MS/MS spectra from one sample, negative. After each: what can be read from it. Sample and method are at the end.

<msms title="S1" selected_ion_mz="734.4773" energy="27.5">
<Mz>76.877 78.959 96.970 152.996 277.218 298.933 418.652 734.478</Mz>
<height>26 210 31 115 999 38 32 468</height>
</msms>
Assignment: Ion C41H69NO8P-, likely [M-H]- of C41H70NO8P; structure open. Class: Glycerophospholipids. (p = 0.94).
Peak formulas, by exact mass: 734.478 C41H69NO8P- (precursor) | 277.218 C18H29O2- | 152.996 C3H6O5P- | 78.959 O3P-
Possible structures for C41H70NO8P [M-H]- (probability): CCC=CCC=CCC=CCCCCCCCC(=O)OCC(O)COP(=O)(O)OCCNC(=O)CCCCC=CCC=CCC=CCCCCC: 0.12 | something else: 0.88

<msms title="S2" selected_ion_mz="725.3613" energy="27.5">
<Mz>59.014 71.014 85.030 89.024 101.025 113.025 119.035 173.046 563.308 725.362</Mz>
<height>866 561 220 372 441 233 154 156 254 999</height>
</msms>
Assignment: Neutral losses: C6H10O5 to 563.308. Formula candidates: C33H57O17- 0.73. Assuming C33H57O17-: assigned ions: 563.308 C27H47O12-, 173.046 C7H9O5-, 119.035 C4H7O4-, 113.025 C5H5O3-, 101.025 C4H5O3-, 89.024 C3H5O3-, 85.030 C4H5O2-, 71.014 C3H3O2-, 59.014 C2H3O2-.

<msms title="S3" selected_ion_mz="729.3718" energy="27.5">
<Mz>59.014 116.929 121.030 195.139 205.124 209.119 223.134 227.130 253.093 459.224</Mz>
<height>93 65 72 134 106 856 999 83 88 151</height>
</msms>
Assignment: Small ions: 59.014 C2H3O2-. Formula candidates: C36H57O15- 0.32.

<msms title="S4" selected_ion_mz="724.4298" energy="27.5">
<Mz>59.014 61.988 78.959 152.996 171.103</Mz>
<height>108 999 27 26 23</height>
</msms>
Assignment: Small ions: 59.014 C2H3O2-. Formula candidates: C35H68NO10P2- 0.20.

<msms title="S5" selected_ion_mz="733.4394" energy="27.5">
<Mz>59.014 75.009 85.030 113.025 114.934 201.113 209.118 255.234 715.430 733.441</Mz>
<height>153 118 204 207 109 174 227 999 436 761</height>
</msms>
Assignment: Ion C37H65O14-, likely [M-H]- of C37H66O14; structure open. (p = 0.74).
Peak formulas, by exact mass: 733.441 C37H65O14- (precursor) | 715.430 C37H63O13- | 255.234 C16H31O2- | 209.118 C12H17O3- | 201.113 C10H17O4- | 113.025 C5H5O3- | 85.030 C4H5O2- | 75.009 C2H3O3- | 59.014 C2H3O2-

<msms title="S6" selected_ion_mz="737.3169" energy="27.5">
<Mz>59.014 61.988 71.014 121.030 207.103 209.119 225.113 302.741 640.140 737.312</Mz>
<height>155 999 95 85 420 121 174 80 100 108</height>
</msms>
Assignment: Small ions: 71.014 C3H3O2-, 59.014 C2H3O2-.

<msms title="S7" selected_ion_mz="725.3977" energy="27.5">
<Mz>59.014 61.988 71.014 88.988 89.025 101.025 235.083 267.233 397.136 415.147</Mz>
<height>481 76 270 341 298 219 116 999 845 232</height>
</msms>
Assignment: Tentative composition C34H61O16-. (p = 0.73).
Peak formulas, by exact mass: 415.147 C15H27O13- | 397.136 C15H25O12- | 267.233 C17H31O2- | 235.083 C9H15O7- | 101.025 C4H5O3- | 89.025 C3H5O3- | 88.988 C2HO4- | 71.014 C3H3O2- | 59.014 C2H3O2-

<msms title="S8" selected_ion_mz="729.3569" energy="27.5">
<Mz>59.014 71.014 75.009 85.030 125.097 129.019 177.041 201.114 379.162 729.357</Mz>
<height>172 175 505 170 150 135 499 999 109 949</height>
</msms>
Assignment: Small ions: 129.019 C5H5O4-, 125.097 C8H13O-, 85.030 C4H5O2-, 75.009 C2H3O3-, 71.014 C3H3O2-, 59.014 C2H3O2-.

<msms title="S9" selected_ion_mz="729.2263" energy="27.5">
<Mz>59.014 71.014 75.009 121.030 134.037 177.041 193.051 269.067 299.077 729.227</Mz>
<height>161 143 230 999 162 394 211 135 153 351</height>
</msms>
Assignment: Small ions: 75.009 C2H3O3-, 71.014 C3H3O2-, 59.014 C2H3O2-. Formula candidates: C32H41O19- 0.50.

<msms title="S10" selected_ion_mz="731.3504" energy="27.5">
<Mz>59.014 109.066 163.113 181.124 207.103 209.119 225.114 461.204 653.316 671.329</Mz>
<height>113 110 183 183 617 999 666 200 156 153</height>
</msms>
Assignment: Neutral losses: C2H4O2 to 671.329. Formula candidates: C35H55O16- 0.70. Assuming C35H55O16-: fragment formulas: 671.329 C33H51O14-, 461.204 C21H33O11-, 225.114 C12H17O4-, 209.119 C12H17O3-, 207.103 C12H15O3-, 181.124 C11H17O2-, 163.113 C11H15O-, 109.066 C7H9O-, 59.014 C2H3O2-.

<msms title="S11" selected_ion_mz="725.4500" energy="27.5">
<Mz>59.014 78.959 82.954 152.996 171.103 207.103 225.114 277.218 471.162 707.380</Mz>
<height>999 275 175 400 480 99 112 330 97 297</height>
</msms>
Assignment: Small ions: 171.103 C9H15O3-, 59.014 C2H3O2-.

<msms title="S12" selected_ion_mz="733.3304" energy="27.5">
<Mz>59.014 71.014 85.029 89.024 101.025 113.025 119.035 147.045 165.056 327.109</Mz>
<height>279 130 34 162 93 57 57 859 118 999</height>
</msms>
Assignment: Formula candidates: C34H53O17- 0.50. The first would be C34H54O17 as [M-H]-. Assuming C34H53O17-: main product ions: 327.109 C15H19O8-, 165.056 C9H9O3-, 147.045 C9H7O2-, 119.035 C4H7O4-, 113.025 C5H5O3-, 101.025 C4H5O3-, 89.024 C3H5O3-, 71.014 C3H3O2-, 59.014 C2H3O2-.

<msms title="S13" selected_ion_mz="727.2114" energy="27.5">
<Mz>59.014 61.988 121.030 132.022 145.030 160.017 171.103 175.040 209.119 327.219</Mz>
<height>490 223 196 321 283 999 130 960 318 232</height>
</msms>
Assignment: Small ions: 171.103 C9H15O3-, 59.014 C2H3O2-.

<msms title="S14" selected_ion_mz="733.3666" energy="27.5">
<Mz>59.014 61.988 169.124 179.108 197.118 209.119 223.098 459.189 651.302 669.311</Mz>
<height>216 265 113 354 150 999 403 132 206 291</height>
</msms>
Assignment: Small ions: 169.124 C10H17O2-, 59.014 C2H3O2-.

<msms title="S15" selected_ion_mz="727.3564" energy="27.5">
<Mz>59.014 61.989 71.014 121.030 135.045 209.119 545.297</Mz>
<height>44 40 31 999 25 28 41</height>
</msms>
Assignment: Formula candidates: C37H51N4O11- 0.08.

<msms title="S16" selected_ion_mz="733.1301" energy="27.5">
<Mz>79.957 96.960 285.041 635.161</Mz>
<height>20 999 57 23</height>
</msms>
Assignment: Formula candidates: C29H33O20S- 0.70. The first would be C29H34O20S as [M-H]-. Assuming C29H33O20S-: fragment formulas: 285.041 C15H9O6-, 96.960 HO4S-.

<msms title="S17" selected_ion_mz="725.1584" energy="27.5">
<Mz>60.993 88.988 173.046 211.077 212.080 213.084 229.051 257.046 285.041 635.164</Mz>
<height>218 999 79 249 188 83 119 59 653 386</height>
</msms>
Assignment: Tentative composition C31H33O20-. (p = 0.58).
Peak formulas, by exact mass: 635.164 C29H31O16- | 285.041 C15H9O6- | 257.046 C14H9O5- | 229.051 C13H9O4- | 211.077 C14H11O2- | 173.046 C7H9O5- | 88.988 C2HO4- | 60.993 CHO3-

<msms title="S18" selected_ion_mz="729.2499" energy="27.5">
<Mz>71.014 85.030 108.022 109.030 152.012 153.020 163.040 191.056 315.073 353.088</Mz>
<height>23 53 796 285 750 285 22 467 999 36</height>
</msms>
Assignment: Small ions: 109.030 C6H5O2-, 85.030 C4H5O2-. Formula candidates: C35H41N2O15- 0.22.

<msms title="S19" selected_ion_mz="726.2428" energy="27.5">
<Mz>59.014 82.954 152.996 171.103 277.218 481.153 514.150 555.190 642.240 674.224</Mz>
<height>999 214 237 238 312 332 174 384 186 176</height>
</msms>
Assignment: Small ions: 171.103 C9H15O3-, 59.014 C2H3O2-.

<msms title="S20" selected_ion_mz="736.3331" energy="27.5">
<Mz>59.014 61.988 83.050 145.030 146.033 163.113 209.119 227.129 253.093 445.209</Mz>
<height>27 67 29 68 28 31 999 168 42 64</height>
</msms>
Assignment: Formula candidates: C40H50NO12- 0.64. The first would be C40H51NO12 as [M-H]-. Assuming C40H50NO12-: fragment formulas: 445.209 C21H33O10-, 253.093 C9H17O8-, 227.129 C12H19O4-, 209.119 C12H17O3-, 145.030 C9H5O2-.

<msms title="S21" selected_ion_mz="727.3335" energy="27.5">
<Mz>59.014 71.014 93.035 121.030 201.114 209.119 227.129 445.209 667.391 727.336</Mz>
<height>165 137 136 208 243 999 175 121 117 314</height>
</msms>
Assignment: Formula candidates: C39H51O13- 0.69. The first would be C39H52O13 as [M-H]-. Assuming C39H51O13-: main product ions: 445.209 C21H33O10-, 227.129 C12H19O4-, 209.119 C12H17O3-, 201.114 C10H17O4-, 121.030 C7H5O2-, 93.035 C6H5O-, 71.014 C3H3O2-, 59.014 C2H3O2-.

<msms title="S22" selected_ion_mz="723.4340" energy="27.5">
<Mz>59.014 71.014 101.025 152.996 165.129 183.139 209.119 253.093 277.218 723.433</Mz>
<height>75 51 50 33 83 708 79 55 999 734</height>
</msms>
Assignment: Tentative composition C39H63O12-. (p = 0.50).
Peak formulas, by exact mass: 723.433 C39H63O12- (precursor) | 277.218 C18H29O2- | 253.093 C9H17O8- | 209.119 C12H17O3- | 183.139 C11H19O2- | 165.129 C11H17O- | 101.025 C4H5O3- | 71.014 C3H3O2- | 59.014 C2H3O2-

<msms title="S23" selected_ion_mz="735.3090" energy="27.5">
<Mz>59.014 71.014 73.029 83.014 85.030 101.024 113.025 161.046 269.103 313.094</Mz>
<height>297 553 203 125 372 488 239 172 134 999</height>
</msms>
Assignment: Formula candidates: C33H51O18- 0.77. Assuming C33H51O18-: fragments: 313.094 C14H17O8-, 269.103 C13H17O6-, 161.046 C6H9O5-, 113.025 C5H5O3-, 101.024 C4H5O3-, 85.030 C4H5O2-, 83.014 C4H3O2-, 73.029 C3H5O2-, 71.014 C3H3O2-, 59.014 C2H3O2-.

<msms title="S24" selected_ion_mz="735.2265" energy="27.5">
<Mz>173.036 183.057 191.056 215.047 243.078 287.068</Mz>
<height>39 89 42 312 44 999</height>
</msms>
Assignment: Formula candidates: C33H39N2O17- 0.29.

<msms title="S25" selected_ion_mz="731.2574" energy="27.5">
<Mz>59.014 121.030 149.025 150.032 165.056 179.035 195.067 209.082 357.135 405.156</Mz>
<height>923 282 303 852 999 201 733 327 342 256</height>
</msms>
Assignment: Small ions: 59.014 C2H3O2-. Formula candidates: C36H43O16- 0.43.

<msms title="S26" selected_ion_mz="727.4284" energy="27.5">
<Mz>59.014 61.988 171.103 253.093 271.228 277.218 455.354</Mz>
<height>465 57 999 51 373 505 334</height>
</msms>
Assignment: Formula candidates: C38H63O13- 0.60; C39H59N4O9- 0.09. Assuming C38H63O13-: assigned ions: 455.354 C30H47O3-, 277.218 C18H29O2-, 271.228 C16H31O3-, 253.093 C9H17O8-, 171.103 C9H15O3-, 59.014 C2H3O2-.

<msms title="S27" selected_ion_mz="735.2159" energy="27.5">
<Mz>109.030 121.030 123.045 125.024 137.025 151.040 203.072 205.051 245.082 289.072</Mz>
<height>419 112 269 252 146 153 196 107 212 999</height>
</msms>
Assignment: Ion C34H39O18-, likely [M-H]- of C34H40O18; structure open. (p = 0.71).
Peak formulas, by exact mass: 289.072 C15H13O6- | 245.082 C14H13O4- | 205.051 C11H9O4- | 203.072 C12H11O3- | 151.040 C8H7O3- | 137.025 C7H5O3- | 125.024 C6H5O3- | 123.045 C7H7O2- | 121.030 C7H5O2- | 109.030 C6H5O2-

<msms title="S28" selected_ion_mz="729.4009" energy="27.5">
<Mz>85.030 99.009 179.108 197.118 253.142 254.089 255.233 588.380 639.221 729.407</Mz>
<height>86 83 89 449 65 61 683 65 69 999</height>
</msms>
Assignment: Small ions: 99.009 C4H3O3-, 85.030 C4H5O2-.

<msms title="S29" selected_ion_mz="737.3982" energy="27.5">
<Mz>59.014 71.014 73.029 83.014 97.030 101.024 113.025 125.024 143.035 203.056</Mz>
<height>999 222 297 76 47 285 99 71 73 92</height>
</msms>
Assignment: Small ions: 143.035 C6H7O4-, 125.024 C6H5O3-, 113.025 C5H5O3-, 101.024 C4H5O3-, 83.014 C4H3O2-, 73.029 C3H5O2-, 71.014 C3H3O2-, 59.014 C2H3O2-. Formula candidates: C35H61O16- 0.33.

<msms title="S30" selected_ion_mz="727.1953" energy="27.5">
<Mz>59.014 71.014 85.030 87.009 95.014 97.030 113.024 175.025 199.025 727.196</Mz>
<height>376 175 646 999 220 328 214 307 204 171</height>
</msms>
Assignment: Ion C28H39O22-, likely [M-H]- of C28H40O22; structure open. (p = 0.75).
Peak formulas, by exact mass: 727.196 C28H39O22- (precursor) | 199.025 C8H7O6- | 175.025 C6H7O6- | 113.024 C5H5O3- | 97.030 C5H5O2- | 95.014 C5H3O2- | 87.009 C3H3O3- | 85.030 C4H5O2- | 71.014 C3H3O2- | 59.014 C2H3O2-

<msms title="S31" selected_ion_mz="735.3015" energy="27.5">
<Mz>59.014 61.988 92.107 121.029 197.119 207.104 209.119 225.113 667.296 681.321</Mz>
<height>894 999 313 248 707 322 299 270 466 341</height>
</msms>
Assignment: Small ions: 59.014 C2H3O2-.

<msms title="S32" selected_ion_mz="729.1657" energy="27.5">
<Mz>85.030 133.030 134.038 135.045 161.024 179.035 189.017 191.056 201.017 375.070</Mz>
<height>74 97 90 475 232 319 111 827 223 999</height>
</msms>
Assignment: Small ions: 85.030 C4H5O2-.

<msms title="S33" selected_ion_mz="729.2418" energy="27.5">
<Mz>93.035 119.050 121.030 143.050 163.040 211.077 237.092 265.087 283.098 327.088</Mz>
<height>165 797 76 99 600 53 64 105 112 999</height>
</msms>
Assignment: Small ions: 93.035 C6H5O-. Possible markers: 93.035 (phenolate). Formula candidates: C36H41O16- 0.37.

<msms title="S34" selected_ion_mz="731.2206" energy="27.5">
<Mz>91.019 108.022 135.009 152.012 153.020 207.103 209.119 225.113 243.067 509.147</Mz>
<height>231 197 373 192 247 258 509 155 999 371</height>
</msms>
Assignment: Formula candidates: C35H39O17- 0.51. The first would be C35H40O17 as [M-H]-. Assuming C35H39O17-: peaks explained: 509.147 C27H25O10-, 243.067 C14H11O4-, 225.113 C12H17O4-, 209.119 C12H17O3-, 207.103 C12H15O3-, 153.020 C7H5O4-.

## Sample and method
Study organism: Prunus persica
Mass spectrometer: Q Exactive
Title: Reference metabolome of Prunus persica, several tissues, redundant spectra removed
